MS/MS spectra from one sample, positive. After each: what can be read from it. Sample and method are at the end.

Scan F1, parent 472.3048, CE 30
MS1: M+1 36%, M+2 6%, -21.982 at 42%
454.2947 26 C26H41NNaO4+ (loss of H2O)
472.3049 100 precursor
Result: Ion formula probably C26H43NNaO5+. Estimated probability 0.88. Retention 278 s.

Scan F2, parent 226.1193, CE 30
67.0544 7 C5H7+
70.0653 51 C4H8N+
81.0700 17 C6H9+
84.0445 9 C4H6NO+
93.0701 6 C7H9+
95.0856 15 C7H11+
107.0856 9 C8H11+
131.0856 7
163.1485 9
173.1331 16
180.1746 7
181.0977 49 C9H13N2O2+ (loss of CH3NO)
181.1707 7
182.0459 7
208.0622 59
209.0927 100 C10H13N2O3+ (loss of NH3)
226.1200 19 precursor
Result: C10H16N3O3+; most likely C10H15N3O3 as [M+H]+. No structure assigned. Class: Carboxylic acids and derivatives. Estimated probability 0.85. The spectrum may be mixed. Retention 280 s.
Chance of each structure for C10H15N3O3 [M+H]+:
- 5-oxo-N-(pyrrolidine-2-carbonyl)pyrrolidine-2-carboxamide, O=C1CCC(C(=O)NC(=O)C2CCCN2)N1 (9%)
- NC(=O)C1CCCN1C(=O)C1CCC(=O)N1 (5%)
- NC(=O)CCC1NC(=O)C2CCCN2C1=O (in silico) (4%)
- something else (82%)

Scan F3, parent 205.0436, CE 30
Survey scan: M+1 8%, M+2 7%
163.0329 100 C8H7N2S+ (loss of C2H2O)
164.0170 10 C8H6NOS+ (loss of C2H3N)
205.0437 61 precursor
Result: C10H9N2OS+; most likely C10H8N2OS as [M+H]+. No structure assigned. This scan alone may not settle the call. Estimated probability 0.77. Retention 285 s.

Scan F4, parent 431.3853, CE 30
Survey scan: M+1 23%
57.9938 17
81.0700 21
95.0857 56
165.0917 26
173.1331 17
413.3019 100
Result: Low-mass fragments fit 173.1331 C13H17+, 165.0917 C10H13O2+, 95.0857 C7H11+, 81.0700 C6H9+. Retention 282 s.

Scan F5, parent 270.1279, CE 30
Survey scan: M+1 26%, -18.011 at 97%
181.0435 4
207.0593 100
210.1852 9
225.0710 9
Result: Ranked ion formulas (unconfirmed): C12H20N3O2S+ 0.29. Retention 280 s.

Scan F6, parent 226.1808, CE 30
67.0544 11 C5H7+
70.0652 16 C4H8N+
81.0701 28 C6H9+
83.0855 11 C6H11+
93.0699 6 C7H9+
95.0857 24 C7H11+
97.0649 4 C6H9O+
107.0857 20 C8H11+
121.1009 5 C9H13+
131.0860 5 C10H11+ (loss of C3H13NO2)
147.1171 4 C11H15+ (loss of C2H9NO2)
149.1327 6 C11H17+ (loss of C2H7NO2)
163.1482 15 C12H19+ (loss of CH5NO2)
166.0508 5
173.1326 24 C13H17+ (loss of 2 H2O + NH3)
175.0826 9
180.0852 5
180.1756 5 C12H22N+ (loss of CH2O2)
181.0976 13
181.1702 15
182.0457 6
191.1435 13 C13H19O+ (loss of H2O + NH3)
208.0624 100
209.0938 26
209.1541 6 C13H21O2+ (loss of NH3)
226.1790 29 precursor
Result: Ion formula probably C13H24NO2+. Estimated probability 0.56. The spectrum may be mixed. Retention 284 s.

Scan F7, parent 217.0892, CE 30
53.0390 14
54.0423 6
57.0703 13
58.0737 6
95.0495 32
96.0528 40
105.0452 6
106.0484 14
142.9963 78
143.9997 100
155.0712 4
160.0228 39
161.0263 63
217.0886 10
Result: Reads as magnesium adduct ion (MgC4H16N3O4Na+). Estimated probability 0.55. Retention 279 s.

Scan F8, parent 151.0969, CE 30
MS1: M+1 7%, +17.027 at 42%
89.0599 100 C4H9O2+ (loss of C2H6O2)
151.0962 21 precursor
Result: C6H15O4+; most likely C6H14O4 as [M+H]+. No structure assigned. Estimated probability 0.77. Retention 280 s.
Chance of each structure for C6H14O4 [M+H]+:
- Triethylene glycol, OCCOCCOCCO (41%)
- something else (59%)

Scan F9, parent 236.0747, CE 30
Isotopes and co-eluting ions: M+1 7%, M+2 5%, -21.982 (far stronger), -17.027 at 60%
54.0249 5
67.9166 6
69.9147 6
141.0008 26 C6H5O2S+ (loss of C6H9N)
194.0513 11
219.0478 100 C12H11O2S+ (loss of NH3)
219.0697 7
Result: Likely Diphenylsulfone, O=S(=O)(c1ccccc1)c1ccccc1 or a close isomer (C12H10O2S, [M+NH4]+). Estimated probability 0.78. Retention 278 s.
Chance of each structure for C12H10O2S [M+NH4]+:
- Diphenylsulfone, O=S(=O)(c1ccccc1)c1ccccc1 (38%)
- something else (62%)

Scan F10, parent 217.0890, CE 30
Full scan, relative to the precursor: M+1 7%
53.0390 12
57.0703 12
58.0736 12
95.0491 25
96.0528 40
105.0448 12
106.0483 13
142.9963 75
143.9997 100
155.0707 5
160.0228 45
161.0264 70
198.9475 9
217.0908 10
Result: Reads as magnesium adduct ion (MgC4H16N3O4Na+). Estimated probability 0.55. Retention 282 s.

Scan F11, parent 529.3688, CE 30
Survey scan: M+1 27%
81.9044 6
126.0221 12 C2H8NO3S+
199.7961 22
304.1824 7
339.1656 7
341.2875 12 C21H41OS+
389.7830 6
466.3002 100 C26H44NO4S+ (loss of C2H9NO)
529.3639 13 precursor
Result: C28H53N2O5S+; most likely C28H49NO5S as [M+NH4]+. No structure assigned. Estimated probability 0.82. Retention 278 s.
Chance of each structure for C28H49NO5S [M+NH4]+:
- CCOC1CCC2(C)C(CCC3C2CCC2(C)C(C(C)CCC(=O)NCCS(=O)(=O)O)CCC32)C1 (in silico) (22%)
- something else (78%)

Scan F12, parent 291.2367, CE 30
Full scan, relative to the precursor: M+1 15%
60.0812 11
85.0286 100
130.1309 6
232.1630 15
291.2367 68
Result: Neutral losses: C3H9N to 232.1630. Low-mass fragments fit 85.0286 C4H5O2+, 60.0812 C3H10N+. Retention 282 s.

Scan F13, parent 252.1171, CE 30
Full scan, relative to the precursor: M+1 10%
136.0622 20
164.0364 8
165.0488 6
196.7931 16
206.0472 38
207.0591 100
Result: Neutral losses: C2H7N to 207.0591. Retention 284 s.

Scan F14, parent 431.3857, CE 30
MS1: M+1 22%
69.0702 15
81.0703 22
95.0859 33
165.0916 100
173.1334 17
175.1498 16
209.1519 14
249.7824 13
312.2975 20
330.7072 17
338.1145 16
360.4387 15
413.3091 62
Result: Low-mass fragments fit 173.1334 C13H17+, 165.0916 C10H13O2+, 95.0859 C7H11+, 81.0703 C6H9+, 69.0702 C5H9+. Retention 286 s.

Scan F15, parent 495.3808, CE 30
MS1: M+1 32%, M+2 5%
76.0397 8 C2H6NO2+
339.2694 16
414.3014 100 C26H40NO3+ (loss of C2H11NO2)
432.3109 15 C26H42NO4+ (loss of C2H9NO)
Result: C28H51N2O5+; most likely C28H47NO5 as [M+NH4]+. No structure assigned. Class: Steroids and steroid derivatives. Estimated probability 0.74. Retention 280 s.
Chance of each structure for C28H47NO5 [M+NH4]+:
- CCOC(=O)CNC(=O)CCC(C)C1CCC2C3CCC4CC(O)CCC4(C)C3CC(O)C12C (6%)
- CCOC(=O)CNC(=O)CCC(C)C1CCC2C3C(O)CC4CC(O)CCC4(C)C3CCC12C (6%)
- CCOC1CCC2(C)C(C1)CC(O)C1C2CCC2(C)C(C(C)CCC(=O)NCC(=O)O)CCC12 (in silico) (3%)
- something else (85%)

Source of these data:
Source: Homo sapiens
Mass spectrometer: Thermo Q Exactive Plus Orbitrap
This injection: time: time point 9; material: jejunum lumen supernatant; method: HILIC, positive mode; factor: Time point 9
Dataset: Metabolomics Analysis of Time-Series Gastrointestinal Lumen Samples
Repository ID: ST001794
